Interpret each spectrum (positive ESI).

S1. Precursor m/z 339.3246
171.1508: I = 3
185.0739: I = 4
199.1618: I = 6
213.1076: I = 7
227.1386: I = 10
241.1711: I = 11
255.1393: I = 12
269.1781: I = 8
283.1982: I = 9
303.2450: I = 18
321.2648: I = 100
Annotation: Ion formula probably C22H43O2+. Some main peaks are unassigned, so the spectrum may be mixed. RT 505 s.

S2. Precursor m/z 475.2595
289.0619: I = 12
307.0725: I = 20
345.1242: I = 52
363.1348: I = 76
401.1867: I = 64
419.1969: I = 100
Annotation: Candidate ion formulas, none certain: C27H40O5P+ 0.42; C26H39N2O4S+ 0.10. Losses from the precursor: C4H8 to 419.1969. RT 517 s.

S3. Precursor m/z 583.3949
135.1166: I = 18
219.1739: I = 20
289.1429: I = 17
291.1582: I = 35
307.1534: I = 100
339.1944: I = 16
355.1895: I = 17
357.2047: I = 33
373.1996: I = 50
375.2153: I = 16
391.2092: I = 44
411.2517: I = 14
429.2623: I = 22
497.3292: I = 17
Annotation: Candidate ion formulas, none certain: C36H55O6+ 0.22. Fragments with one fitting formula: 135.1166 C10H15+. RT 505 s.

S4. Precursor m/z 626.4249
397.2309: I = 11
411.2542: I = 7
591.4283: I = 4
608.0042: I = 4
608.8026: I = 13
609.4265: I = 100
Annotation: Composition C34H60NO9+; not identified further. A better scan would help confirm this. RT 519 s.

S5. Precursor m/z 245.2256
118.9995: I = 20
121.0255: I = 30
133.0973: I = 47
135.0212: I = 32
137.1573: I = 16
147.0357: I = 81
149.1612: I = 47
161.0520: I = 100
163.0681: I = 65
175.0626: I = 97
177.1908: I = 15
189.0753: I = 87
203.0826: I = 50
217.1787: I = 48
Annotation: Composition C18H29+; not identified further. A better scan would help confirm this. Some main peaks are unassigned, so the spectrum may be mixed. RT 511 s.

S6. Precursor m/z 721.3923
221.0804: I = 31
275.1274: I = 17
277.1062: I = 57
277.1420: I = 11 <C16H21O4+>
279.1222: I = 23
287.1273: I = 34
293.1377: I = 100
343.1893: I = 41
359.1843: I = 49
501.2107: I = 39 <C28H29N4O5+>
513.2100: I = 47 <C29H29N4O5+>
569.2719: I = 16 <C33H37N4O5+>
581.2739: I = 13 <C34H37N4O5+>
585.2665: I = 13 <C33H37N4O6+>
Annotation: Ion formula probably C43H53N4O6+. A better scan would help confirm this. Confidence 0.73. RT 508 s.

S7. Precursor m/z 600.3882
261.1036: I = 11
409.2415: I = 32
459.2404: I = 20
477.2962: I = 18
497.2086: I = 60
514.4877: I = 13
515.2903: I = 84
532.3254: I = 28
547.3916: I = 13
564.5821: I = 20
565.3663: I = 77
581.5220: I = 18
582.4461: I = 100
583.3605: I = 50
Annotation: Losses from the precursor: NH3 to 583.3605, C5H8 to 532.3254. RT 503 s.

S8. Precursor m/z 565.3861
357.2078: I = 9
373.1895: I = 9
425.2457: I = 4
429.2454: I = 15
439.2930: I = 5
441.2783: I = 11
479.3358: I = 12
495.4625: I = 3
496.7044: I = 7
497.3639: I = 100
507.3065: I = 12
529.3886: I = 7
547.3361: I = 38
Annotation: Ion formula probably C36H53O5+. A better scan would help confirm this. RT 493 s.

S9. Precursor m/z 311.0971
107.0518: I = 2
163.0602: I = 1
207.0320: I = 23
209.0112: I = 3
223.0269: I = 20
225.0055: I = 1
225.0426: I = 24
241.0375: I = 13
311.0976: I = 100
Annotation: Likely siloxane background ion. Confidence 0.95. RT 511 s.

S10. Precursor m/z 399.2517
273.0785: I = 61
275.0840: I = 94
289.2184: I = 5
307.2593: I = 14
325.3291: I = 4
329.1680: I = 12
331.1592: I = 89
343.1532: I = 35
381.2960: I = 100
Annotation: Composition C25H35O4+; not identified further. A better scan would help confirm this. Some main peaks are unassigned, so the spectrum may be mixed. RT 499 s.

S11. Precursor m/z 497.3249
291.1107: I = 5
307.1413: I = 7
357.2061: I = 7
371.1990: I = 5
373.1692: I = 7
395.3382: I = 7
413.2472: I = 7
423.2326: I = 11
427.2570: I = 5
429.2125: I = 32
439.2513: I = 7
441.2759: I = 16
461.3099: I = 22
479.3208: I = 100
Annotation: Composition C31H45O5+; not identified further. A better scan would help confirm this. RT 497 s.

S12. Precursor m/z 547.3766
177.0541: I = 10 <C10H9O3+>
233.0802: I = 11 <C13H13O4+>
235.0959: I = 27 <C13H15O4+>
273.1115: I = 18 <C16H17O4+>
283.1322: I = 17 <C18H19O3+>
287.1269: I = 9 <C17H19O4+>
289.1426: I = 26 <C17H21O4+>
291.1581: I = 29 <C17H23O4+>
337.1791: I = 16 <C22H25O3+>
339.1944: I = 15 <C22H27O3+>
355.1896: I = 100 <C22H27O4+>
411.2516: I = 12 <C26H35O4+>
423.2520: I = 18 <C27H35O4+>
547.3830: I = 12
Annotation: Ion formula probably C36H51O4+. This ion alone may not settle the call. Confidence 0.83. RT 503 s.

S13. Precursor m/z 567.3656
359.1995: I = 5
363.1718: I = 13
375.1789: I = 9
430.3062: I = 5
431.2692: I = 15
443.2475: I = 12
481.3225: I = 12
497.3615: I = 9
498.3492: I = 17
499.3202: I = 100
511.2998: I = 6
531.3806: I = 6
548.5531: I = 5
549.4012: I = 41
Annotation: Ion formula probably C35H51O6+. A better scan would help confirm this. RT 505 s.

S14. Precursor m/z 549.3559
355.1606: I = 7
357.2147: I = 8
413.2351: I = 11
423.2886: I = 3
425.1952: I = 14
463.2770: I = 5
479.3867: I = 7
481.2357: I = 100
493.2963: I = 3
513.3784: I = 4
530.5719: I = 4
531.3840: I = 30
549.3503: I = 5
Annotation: Ion formula probably C36H45N4O+. A better scan would help confirm this. Some main peaks are unassigned, so the spectrum may be mixed. RT 521 s.

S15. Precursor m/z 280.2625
95.0851: I = 21 <C7H11+>
109.1009: I = 21 <C8H13+>
114.0910: I = 10 <C6H12NO+>
123.1166: I = 15 <C9H15+>
135.1167: I = 11 <C10H15+>
147.1167: I = 11 <C11H15+>
149.1323: I = 13 <C11H17+>
161.1323: I = 11
163.1480: I = 10 <C12H19+>
165.1635: I = 12 <C12H21+>
175.1479: I = 10
245.2260: I = 78 <C18H29+>
263.2365: I = 100 <C18H31O+>
280.2628: I = 85 <precursor>
Annotation: Ion C18H34NO+, likely [M+H]+ of C18H33NO; structure open. Class: Fatty Acyls. Confidence 0.88. RT 505 s.

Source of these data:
Source given for the study: soil microbial community
Acquired on: LTQ Orbitrap Velos Pro
This injection: treatment: rewetting with water to 19% gravimetric water; method: LC-MS/MS positive mode, reversed-phase lipidomics; time: 20 min after wet-up; material: arid grassland soil
Dataset: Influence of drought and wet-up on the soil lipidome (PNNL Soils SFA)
